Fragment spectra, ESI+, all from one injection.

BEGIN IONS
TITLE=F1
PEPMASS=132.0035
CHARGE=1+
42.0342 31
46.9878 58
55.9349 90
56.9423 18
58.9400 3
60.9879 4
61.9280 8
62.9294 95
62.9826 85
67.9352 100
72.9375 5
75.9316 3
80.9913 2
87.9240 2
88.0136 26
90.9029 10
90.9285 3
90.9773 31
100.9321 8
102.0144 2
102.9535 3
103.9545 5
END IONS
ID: Likely inorganic or metal-containing ion. (p = 0.80). Retention time: 53.4 min.

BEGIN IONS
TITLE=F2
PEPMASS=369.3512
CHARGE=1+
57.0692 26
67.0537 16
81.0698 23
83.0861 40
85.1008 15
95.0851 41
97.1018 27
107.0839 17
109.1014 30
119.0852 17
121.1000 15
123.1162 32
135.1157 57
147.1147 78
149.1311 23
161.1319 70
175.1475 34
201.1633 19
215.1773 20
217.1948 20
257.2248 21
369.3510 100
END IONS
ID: Ion formula C27H45+; adduct and structure open. Class: Steroids and steroid derivatives. (p = 1.00). Retention time: 53.5 min.
Peak formulas, by exact mass: 369.3510 C27H45+ (precursor); 257.2248 C19H29+; 217.1948 C16H25+; 201.1633 C15H21+; 175.1475 C13H19+; 161.1319 C12H17+; 135.1157 C10H15+; 123.1162 C9H15+; 121.1000 C9H13+; 119.0852 C9H11+; 109.1014 C8H13+; 97.1018 C7H13+; 95.0851 C7H11+; 85.1008 C6H13+; 83.0861 C6H11+; 81.0698 C6H9+; 67.0537 C5H7+; 57.0692 C4H9+

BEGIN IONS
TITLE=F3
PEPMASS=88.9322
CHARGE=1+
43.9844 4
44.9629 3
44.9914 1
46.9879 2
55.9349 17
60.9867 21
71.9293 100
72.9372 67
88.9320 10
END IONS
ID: Likely inorganic or metal-containing ion. (p = 0.80). Retention time: 53.5 min.

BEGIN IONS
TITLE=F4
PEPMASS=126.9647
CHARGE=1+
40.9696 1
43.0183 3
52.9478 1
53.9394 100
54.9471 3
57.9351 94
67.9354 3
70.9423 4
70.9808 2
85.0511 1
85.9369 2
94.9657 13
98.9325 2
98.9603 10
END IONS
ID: Likely inorganic or metal-containing ion. (p = 0.80). Retention time: 53.5 min.

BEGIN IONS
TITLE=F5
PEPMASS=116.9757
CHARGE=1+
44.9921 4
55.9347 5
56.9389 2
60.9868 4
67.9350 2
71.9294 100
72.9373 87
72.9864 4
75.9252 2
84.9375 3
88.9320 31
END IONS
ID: Likely inorganic or metal-containing ion. (p = 0.80). Retention time: 53.6 min.

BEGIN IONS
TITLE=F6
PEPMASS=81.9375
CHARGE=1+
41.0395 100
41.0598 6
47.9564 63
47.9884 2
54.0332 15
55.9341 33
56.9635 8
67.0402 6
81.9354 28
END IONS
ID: Likely inorganic or metal-containing ion. A better scan would help confirm this. (p = 0.78). Retention time: 53.6 min.

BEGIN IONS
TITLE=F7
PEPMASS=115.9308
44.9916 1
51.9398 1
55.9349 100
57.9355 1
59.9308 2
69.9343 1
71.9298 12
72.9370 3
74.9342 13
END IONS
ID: Likely inorganic or metal-containing ion. (p = 0.80). Retention time: 53.7 min.

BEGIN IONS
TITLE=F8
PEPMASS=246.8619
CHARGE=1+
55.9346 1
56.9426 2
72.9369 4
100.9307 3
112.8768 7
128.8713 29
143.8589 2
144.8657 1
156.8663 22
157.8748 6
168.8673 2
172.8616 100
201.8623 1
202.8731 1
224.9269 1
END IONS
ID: Likely inorganic or metal-containing ion. (p = 0.80). Retention time: 53.7 min.

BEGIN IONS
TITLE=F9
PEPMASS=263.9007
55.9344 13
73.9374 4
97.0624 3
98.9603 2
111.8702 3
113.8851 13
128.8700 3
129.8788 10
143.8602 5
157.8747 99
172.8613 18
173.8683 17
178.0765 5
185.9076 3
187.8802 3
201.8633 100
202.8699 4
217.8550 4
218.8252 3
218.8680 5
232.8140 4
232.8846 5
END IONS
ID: Likely inorganic or metal-containing ion. (p = 0.80). Retention time: 53.7 min.

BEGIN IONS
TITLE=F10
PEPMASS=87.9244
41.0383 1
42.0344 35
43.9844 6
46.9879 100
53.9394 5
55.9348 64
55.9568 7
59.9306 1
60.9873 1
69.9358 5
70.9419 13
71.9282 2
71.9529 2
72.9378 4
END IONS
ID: Likely inorganic or metal-containing ion. (p = 0.80). Retention time: 53.8 min.

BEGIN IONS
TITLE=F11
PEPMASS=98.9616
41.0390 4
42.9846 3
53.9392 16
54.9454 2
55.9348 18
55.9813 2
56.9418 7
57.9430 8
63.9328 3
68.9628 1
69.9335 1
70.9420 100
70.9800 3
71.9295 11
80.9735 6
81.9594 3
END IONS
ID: Likely inorganic or metal-containing ion. (p = 0.80). Retention time: 53.8 min.

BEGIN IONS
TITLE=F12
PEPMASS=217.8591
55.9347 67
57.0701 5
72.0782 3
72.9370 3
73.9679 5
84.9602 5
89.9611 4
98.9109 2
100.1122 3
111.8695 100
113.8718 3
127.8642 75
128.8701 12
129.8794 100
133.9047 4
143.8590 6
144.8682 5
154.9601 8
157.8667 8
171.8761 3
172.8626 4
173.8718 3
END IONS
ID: Likely inorganic or metal-containing ion. (p = 0.80). Retention time: 53.9 min.

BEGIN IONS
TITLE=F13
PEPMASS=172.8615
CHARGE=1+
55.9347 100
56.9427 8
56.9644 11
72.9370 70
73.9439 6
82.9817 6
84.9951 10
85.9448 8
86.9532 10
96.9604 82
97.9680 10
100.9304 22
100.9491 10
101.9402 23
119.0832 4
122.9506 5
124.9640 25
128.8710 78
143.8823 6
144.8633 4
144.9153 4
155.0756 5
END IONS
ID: Likely inorganic or metal-containing ion. (p = 0.80). Retention time: 53.9 min.

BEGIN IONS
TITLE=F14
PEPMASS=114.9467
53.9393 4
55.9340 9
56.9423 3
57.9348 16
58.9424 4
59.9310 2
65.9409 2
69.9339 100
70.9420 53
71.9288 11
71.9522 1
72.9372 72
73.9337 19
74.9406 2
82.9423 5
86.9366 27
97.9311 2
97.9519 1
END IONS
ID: Likely inorganic or metal-containing ion. (p = 0.80). Retention time: 54.0 min.

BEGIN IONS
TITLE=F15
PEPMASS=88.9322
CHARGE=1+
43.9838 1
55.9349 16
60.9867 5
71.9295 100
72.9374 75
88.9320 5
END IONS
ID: Likely inorganic or metal-containing ion. (p = 0.80). Retention time: 54.0 min.

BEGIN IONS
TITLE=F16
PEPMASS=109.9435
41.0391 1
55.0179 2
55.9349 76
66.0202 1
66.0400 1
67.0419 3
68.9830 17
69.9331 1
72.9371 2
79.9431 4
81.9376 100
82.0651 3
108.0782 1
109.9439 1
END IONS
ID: Likely inorganic or metal-containing ion. (p = 0.80). Retention time: 54.1 min.

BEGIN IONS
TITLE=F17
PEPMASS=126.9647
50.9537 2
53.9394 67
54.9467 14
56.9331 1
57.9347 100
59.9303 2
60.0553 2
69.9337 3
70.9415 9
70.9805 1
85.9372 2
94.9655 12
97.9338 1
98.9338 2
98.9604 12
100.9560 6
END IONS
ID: Likely inorganic or metal-containing ion. (p = 0.80). Retention time: 54.1 min.

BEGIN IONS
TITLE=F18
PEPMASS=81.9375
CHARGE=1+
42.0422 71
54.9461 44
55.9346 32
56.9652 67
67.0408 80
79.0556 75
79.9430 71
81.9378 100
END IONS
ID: Likely inorganic or metal-containing ion. A better scan would help confirm this. (p = 0.78). Retention time: 54.2 min.

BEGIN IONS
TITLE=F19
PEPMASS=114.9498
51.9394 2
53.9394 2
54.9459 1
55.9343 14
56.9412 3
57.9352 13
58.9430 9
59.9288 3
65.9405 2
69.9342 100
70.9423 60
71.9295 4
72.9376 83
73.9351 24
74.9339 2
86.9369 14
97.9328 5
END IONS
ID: Likely inorganic or metal-containing ion. (p = 0.80). Retention time: 54.2 min.

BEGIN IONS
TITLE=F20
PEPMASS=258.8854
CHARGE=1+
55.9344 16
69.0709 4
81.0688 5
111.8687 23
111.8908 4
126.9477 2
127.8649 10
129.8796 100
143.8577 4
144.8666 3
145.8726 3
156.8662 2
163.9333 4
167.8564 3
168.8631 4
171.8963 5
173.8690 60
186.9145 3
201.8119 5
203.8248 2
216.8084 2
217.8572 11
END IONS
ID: Likely inorganic or metal-containing ion. (p = 0.80). Retention time: 54.2 min.

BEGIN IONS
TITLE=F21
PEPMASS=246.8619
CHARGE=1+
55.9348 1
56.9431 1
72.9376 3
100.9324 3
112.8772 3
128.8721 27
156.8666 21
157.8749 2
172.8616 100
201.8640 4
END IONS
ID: Likely inorganic or metal-containing ion. (p = 0.80). Retention time: 54.2 min.

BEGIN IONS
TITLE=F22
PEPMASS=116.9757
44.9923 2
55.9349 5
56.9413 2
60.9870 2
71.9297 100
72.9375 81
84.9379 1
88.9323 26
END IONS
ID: Likely inorganic or metal-containing ion. (p = 0.80). Retention time: 54.3 min.

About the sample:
Source: Homo sapiens
Acquired on: 6545 Q-TOF LC/MS
Study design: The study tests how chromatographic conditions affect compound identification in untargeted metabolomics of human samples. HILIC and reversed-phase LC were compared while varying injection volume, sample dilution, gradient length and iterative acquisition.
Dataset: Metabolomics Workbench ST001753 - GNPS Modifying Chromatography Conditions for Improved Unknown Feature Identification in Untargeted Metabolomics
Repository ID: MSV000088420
